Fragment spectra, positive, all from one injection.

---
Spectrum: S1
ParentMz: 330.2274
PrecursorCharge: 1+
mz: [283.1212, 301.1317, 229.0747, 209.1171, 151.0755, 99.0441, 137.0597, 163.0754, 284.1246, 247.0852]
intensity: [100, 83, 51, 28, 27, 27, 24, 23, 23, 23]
assignment: [null, null, null, null, "C9H11O2+", "C5H7O2+", "C8H9O2+", "C10H11O2+", null, null]
-> Best ion formula, uncertain: C17H32NO5+. This scan alone may not settle the call. Estimated probability 0.70. RT = 132 s

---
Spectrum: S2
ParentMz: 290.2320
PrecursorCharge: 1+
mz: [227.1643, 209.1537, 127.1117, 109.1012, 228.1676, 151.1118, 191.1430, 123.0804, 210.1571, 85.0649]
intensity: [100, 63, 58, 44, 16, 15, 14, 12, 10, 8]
assignment: ["C13H23O3+ loss of C2H9NO", "C13H21O2+ loss of C2H11NO2", "C8H15O+", "C8H13+", null, "C10H15O+", "C13H19O+ loss of C2H13NO3", "C8H11O+", null, "C5H9O+"]
-> C15H32NO4+; most likely C15H28O4 as [M+NH4]+. No structure assigned. Estimated probability 0.85. RT = 132 s

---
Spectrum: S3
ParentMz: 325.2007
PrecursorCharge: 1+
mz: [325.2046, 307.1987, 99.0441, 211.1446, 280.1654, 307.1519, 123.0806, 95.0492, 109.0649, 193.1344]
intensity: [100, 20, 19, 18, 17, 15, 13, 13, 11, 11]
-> No confident formula. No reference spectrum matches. RT = 134 s

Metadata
Organism or sample type: Homo sapiens
Mass spectrometer: Q Exactive
Method: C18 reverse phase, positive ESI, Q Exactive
Extract: ethanol-water (9:1)
Material: oral cavity swab
Time: day 3
